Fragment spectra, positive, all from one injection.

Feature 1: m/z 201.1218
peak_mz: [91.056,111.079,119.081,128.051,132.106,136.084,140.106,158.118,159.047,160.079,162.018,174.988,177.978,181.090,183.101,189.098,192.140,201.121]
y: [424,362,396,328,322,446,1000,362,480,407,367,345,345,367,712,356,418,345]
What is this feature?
Composition C9H17N2O3+; not identified further. This scan alone may not settle the call. Some main peaks are unassigned, so the spectrum may be mixed. Eluted at 144 s.

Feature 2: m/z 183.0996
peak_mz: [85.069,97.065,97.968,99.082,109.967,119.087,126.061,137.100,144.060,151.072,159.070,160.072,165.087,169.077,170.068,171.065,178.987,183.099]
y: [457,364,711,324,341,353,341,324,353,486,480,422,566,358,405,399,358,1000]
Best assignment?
Composition C8H16NaO3+; not identified further. Another ion of the same compound would help confirm this. Some main peaks are unassigned, so the spectrum may be mixed. Eluted at 180 s.

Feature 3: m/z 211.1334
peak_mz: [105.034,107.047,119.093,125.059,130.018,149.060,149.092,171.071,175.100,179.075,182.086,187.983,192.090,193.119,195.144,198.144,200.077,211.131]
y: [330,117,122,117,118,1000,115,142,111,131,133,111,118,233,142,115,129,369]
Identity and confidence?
Composition C12H19O3+; not identified further. Eluted at 184 s.

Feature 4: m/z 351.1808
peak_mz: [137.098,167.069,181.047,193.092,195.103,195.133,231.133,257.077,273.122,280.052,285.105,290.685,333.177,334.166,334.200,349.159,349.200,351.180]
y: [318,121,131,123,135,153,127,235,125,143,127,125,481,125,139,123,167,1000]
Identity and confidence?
By mass alone: 137.098 C9H13O+. Eluted at 203 s.

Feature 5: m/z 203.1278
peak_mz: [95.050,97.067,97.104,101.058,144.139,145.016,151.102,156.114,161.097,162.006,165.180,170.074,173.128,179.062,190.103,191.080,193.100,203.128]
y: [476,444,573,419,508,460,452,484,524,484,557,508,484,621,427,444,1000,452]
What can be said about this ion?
No annotation. Eluted at 241 s.

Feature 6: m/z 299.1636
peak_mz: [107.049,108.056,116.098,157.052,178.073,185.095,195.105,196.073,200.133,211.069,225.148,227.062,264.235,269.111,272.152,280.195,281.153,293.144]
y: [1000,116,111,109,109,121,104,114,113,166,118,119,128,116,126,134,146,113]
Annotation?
Composition C19H23O3+; not identified further. This scan alone may not settle the call. Some main peaks are unassigned, so the spectrum may be mixed. Eluted at 282 s.

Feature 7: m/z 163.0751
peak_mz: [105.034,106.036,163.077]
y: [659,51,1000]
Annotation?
Tentative composition C10H11O2+. This scan alone may not settle the call. Eluted at 362 s.
Possible structures for C10H10O2 [M+H]+ (probability): Allyl benzoate, C=CCOC(=O)c1ccccc1: 35%; Benzoylacetone, CC(=O)CC(=O)c1ccccc1: 12%; not listed: 53%
Annotated peaks: 105.034 = C7H5O+; 163.077 = C10H11O2+ (precursor)

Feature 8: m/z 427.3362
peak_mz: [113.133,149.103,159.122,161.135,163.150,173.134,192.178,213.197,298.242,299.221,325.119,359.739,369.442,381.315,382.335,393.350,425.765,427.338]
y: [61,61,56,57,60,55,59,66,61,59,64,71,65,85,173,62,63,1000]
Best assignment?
Neutral losses: H2S to 393.350. By mass alone: 113.133 C8H17+. Eluted at 441 s.

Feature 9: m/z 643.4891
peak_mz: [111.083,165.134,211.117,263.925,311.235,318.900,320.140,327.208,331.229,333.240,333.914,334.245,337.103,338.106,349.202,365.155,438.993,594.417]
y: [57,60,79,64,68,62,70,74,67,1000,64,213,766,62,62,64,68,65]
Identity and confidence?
Tentative composition C38H68NaO6+. Another ion of the same compound would help confirm this. Eluted at 444 s.
Annotated peaks: 211.117 = C8H19O6+; 331.229 = C21H31O3+

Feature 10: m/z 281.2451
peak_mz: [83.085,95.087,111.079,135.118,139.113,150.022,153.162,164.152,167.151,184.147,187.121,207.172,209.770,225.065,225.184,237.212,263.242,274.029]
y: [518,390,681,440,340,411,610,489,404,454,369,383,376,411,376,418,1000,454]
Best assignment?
Tentative composition C18H33O2+. This scan alone may not settle the call. Some main peaks are unassigned, so the spectrum may be mixed. Eluted at 453 s.

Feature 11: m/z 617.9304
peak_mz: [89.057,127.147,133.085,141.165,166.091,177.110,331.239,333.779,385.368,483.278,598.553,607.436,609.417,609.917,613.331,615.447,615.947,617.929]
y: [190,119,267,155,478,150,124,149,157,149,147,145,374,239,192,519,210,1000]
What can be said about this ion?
By mass alone: 141.165 C10H21+, 127.147 C9H19+. Eluted at 500 s.

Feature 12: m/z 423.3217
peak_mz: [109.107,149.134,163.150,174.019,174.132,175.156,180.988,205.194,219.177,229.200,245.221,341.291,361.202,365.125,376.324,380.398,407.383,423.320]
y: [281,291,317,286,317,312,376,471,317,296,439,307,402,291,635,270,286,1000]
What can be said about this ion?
Tentative composition C27H44NaO2+. Another ion of the same compound would help confirm this. Some main peaks are unassigned, so the spectrum may be mixed. Eluted at 502 s.

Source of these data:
Sample origin: Homo sapiens
Acquired on: maXis (Bruker Daltonics maXis series)
Preparation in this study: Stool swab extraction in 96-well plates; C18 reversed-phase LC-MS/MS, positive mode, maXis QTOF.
Material: human stool
Project: High/Low Biomass Swab/Extraction Study - C18-LC-MS/MS - Positive polarity
